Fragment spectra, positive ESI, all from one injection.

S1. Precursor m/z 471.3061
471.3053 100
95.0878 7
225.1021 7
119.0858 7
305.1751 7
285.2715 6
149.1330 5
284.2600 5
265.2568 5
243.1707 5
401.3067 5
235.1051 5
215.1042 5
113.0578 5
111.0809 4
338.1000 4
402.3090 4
Ion formula C27H44NaO5+; adduct and structure open. Another ion of the same compound would help confirm this. Retention time: 10.2 min.

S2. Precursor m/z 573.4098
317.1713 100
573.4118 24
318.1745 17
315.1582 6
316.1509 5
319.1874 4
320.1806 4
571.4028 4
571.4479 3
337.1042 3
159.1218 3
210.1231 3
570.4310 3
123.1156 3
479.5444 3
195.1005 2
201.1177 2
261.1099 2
Likely formula C33H58O6 ([M+Na]+, ion C33H58NaO6+). Estimated probability 0.74. Retention time: 10.2 min.
Fragment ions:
m/z 317.1713 C17H26NaO4+
m/z 319.1874 C17H28NaO4+
m/z 573.4118 C33H58NaO6+ precursor

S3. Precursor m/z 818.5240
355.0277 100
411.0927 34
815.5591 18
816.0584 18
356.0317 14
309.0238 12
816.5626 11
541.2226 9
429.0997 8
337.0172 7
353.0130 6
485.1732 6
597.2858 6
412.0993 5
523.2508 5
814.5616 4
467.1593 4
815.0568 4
Tentative composition C42H76NO14+. Another ion of the same compound would help confirm this. Estimated probability 0.82. Retention time: 10.2 min.
Fragment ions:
m/z 309.0238 C13H9O9+
m/z 337.0172 C14H9O10+
m/z 353.0130 C14H9O11+
m/z 355.0277 C14H11O11+
m/z 411.0927 C18H19O11+
m/z 429.0997 C18H21O12+

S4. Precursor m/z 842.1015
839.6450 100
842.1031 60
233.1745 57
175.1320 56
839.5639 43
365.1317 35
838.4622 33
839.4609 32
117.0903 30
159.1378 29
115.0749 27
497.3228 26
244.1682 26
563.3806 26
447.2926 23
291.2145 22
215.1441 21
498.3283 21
Fragments with one fitting formula: 159.1378 C9H19O2+. Retention time: 10.2 min.

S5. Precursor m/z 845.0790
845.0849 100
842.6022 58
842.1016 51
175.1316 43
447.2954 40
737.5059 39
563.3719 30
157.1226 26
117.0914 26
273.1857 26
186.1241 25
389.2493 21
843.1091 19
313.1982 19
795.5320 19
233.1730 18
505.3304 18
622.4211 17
Fragments with one fitting formula: 157.1226 C9H17O2+, 117.0914 C6H13O2+. Retention time: 10.2 min.

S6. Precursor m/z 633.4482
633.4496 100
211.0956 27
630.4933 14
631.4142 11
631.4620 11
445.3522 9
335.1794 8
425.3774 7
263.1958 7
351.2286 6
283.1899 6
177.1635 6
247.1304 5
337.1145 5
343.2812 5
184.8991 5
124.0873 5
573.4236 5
Tentative composition C39H62NaO5+. Another ion of the same compound would help confirm this. Retention time: 10.3 min.

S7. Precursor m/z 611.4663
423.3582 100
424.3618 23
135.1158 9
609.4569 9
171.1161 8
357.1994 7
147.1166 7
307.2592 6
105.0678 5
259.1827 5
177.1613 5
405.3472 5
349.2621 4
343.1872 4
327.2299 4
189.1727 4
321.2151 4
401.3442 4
Ion formula C39H63O5+; adduct and structure open. This scan alone may not settle the call. Retention time: 10.3 min.

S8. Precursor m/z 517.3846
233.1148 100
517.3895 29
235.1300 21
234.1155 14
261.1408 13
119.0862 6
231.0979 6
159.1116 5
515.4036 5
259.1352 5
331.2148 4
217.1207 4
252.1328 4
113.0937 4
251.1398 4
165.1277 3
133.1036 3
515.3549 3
Tentative composition C30H54NaO5+. Another ion of the same compound would help confirm this. Estimated probability 0.68. Retention time: 10.3 min.
Fragment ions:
m/z 231.0979 C12H16NaO3+
m/z 233.1148 C12H18NaO3+
m/z 235.1300 C12H20NaO3+
m/z 517.3895 C30H54NaO5+ precursor

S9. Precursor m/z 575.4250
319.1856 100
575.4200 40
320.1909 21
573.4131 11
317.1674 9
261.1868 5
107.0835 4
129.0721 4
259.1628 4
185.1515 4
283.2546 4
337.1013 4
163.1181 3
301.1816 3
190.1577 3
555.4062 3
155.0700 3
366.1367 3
Likely formula C33H60O6 ([M+Na]+, ion C33H60NaO6+). This scan alone may not settle the call. Estimated probability 0.89. Retention time: 10.4 min.
Fragment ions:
m/z 319.1856 C17H28NaO4+
m/z 575.4200 C33H60NaO6+ precursor

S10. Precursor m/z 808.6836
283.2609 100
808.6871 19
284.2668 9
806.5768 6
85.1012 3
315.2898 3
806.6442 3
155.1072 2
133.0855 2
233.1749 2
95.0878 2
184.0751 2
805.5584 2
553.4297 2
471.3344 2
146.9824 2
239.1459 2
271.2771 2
Tentative composition C45H94NO10+. Estimated probability 0.59. Retention time: 10.4 min.
Chance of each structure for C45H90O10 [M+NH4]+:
CCCCCCCCCCCCCCCC(=O)OCCOCCOCCOCCOCCOCCOCCOCCOCCCCCCCCCCCCC (0.48)
other (0.52)
Fragment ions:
m/z 283.2609 C18H35O2+
m/z 808.6871 C45H94NO10+ precursor

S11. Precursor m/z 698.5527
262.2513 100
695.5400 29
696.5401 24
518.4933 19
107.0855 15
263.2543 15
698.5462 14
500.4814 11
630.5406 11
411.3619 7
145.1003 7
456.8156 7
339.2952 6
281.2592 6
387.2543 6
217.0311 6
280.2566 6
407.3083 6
Likely the lipid HexCer 34:2;O2 (C40H75NO8, [M+H]+). Estimated probability 0.83. Retention time: 10.4 min.
Fragment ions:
m/z 107.0855 C8H11+
m/z 145.1003 C11H13+
m/z 262.2513 C18H32N+
m/z 500.4814 C34H62NO+
m/z 518.4933 C34H64NO2+
m/z 698.5462 C40H76NO8+ precursor

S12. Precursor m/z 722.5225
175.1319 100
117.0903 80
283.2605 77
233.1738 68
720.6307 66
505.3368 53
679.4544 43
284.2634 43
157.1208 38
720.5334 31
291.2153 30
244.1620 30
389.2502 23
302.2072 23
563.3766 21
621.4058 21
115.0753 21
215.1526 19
Fragments with one fitting formula: 115.0753 C6H11O2+. Retention time: 10.4 min.

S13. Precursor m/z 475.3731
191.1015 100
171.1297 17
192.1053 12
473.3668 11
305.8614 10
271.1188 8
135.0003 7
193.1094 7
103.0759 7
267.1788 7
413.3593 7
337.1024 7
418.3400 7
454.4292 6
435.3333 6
Tentative formulas, best first: C25H51N2O6+ (score 0.18, explains 41%). Retention time: 10.4 min.

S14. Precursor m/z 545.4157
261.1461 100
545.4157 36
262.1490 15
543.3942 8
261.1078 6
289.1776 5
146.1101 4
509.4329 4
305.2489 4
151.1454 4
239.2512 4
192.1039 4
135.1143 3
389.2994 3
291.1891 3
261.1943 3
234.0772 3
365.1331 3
Tentative composition C32H58NaO5+. Estimated probability 0.80. Retention time: 10.4 min.
Fragment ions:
m/z 261.1078 C13H18NaO4+
m/z 261.1461 C14H22NaO3+
m/z 545.4157 C32H58NaO5+ precursor

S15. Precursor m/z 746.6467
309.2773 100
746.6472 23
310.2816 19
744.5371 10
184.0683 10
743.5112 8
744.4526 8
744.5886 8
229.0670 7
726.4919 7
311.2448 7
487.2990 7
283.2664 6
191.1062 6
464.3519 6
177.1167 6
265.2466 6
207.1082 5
Tentative composition C43H88NO8+. Another ion of the same compound would help confirm this. Estimated probability 0.57. Retention time: 10.5 min.
Fragment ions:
m/z 191.1062 C12H15O2+
m/z 309.2773 C20H37O2+
m/z 746.6472 C43H88NO8+ precursor

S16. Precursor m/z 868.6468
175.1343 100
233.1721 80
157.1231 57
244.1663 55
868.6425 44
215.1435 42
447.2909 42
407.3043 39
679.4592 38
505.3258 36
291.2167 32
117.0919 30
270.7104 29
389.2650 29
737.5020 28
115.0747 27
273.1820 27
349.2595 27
No confident match or formula. Retention time: 10.5 min.

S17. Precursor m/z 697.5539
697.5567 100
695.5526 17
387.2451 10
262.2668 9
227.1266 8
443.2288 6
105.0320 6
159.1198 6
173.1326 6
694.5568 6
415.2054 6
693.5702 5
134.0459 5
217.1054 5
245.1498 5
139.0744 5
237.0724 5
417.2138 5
Fragments with one fitting formula: 173.1326 C13H17+. Retention time: 10.5 min.

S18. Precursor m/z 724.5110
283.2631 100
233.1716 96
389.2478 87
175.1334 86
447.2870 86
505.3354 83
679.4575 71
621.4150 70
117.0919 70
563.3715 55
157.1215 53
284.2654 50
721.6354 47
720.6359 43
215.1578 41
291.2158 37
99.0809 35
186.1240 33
Fragments with one fitting formula: 99.0809 C6H11O+. Retention time: 10.6 min.

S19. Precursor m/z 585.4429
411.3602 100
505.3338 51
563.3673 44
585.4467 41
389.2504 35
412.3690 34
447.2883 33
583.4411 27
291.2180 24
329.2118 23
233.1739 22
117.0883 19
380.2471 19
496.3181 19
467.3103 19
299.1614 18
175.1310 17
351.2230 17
Not annotated. Retention time: 10.7 min.

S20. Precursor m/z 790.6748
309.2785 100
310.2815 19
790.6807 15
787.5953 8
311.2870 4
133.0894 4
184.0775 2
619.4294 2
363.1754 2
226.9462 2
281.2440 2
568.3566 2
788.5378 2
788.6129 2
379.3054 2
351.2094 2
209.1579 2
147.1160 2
Likely formula C45H88O9 ([M+NH4]+, ion C45H92NO9+). This scan alone may not settle the call. Estimated probability 0.74. Retention time: 10.7 min.
Chance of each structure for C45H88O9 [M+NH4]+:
CCCCCCCCC=CCCCCCCCC(=O)OCCOCCOCCOCCOCCOCCOCCOCCCCCCCCCCCCC (in silico) (0.15)
other (0.85)
Fragment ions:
m/z 309.2785 C20H37O2+
m/z 790.6807 C45H92NO9+ precursor

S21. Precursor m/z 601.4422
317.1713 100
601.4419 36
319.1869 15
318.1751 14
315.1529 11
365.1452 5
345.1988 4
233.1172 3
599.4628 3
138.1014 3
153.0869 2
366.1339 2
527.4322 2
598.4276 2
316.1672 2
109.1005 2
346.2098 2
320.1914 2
Tentative composition C37H61O6+. This scan alone may not settle the call. Some main peaks are unassigned, so the spectrum may be mixed. Retention time: 10.7 min.

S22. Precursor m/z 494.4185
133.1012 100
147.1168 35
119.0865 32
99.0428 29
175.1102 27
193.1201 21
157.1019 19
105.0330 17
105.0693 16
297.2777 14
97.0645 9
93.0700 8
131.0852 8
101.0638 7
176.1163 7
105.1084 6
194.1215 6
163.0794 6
Likely formula C30H52O4 ([M+NH4]+, ion C30H56NO4+). This scan alone may not settle the call. Estimated probability 0.76. Retention time: 10.8 min.
Fragment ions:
m/z 93.0700 C7H9+
m/z 97.0645 C6H9O+
m/z 99.0428 C5H7O2+
m/z 105.0330 C7H5O+
m/z 105.0693 C8H9+
m/z 131.0852 C10H11+
m/z 133.1012 C10H13+
m/z 147.1168 C11H15+
m/z 297.2777 C19H37O2+

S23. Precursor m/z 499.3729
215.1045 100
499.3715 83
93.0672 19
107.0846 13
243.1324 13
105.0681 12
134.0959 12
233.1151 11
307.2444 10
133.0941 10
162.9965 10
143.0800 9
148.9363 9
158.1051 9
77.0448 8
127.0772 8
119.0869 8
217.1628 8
Tentative composition C30H52NaO4+. This scan alone may not settle the call. Estimated probability 0.83. Retention time: 10.8 min.
Fragment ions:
m/z 107.0846 C8H11+
m/z 215.1045 C12H16NaO2+
m/z 233.1151 C12H18NaO3+
m/z 499.3715 C30H52NaO4+ precursor

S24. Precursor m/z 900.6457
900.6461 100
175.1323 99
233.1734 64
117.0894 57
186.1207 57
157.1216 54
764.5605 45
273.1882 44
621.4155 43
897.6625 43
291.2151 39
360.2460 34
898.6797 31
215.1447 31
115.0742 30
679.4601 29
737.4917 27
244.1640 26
Unassigned. Retention time: 10.8 min.

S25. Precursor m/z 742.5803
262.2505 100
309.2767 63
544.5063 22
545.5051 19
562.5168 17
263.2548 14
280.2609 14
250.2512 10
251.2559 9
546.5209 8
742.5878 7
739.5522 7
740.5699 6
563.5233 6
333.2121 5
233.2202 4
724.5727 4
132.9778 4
Ion formula C42H80NO9+; adduct and structure open. Retention time: 10.8 min.

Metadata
Species: Homo sapiens
Instrument: maXis
Study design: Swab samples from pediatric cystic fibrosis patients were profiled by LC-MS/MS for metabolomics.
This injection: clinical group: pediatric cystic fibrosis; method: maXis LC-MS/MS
Project: Pediatric CF samples
Keywords: Cystic fibrosis, pediatric
MassIVE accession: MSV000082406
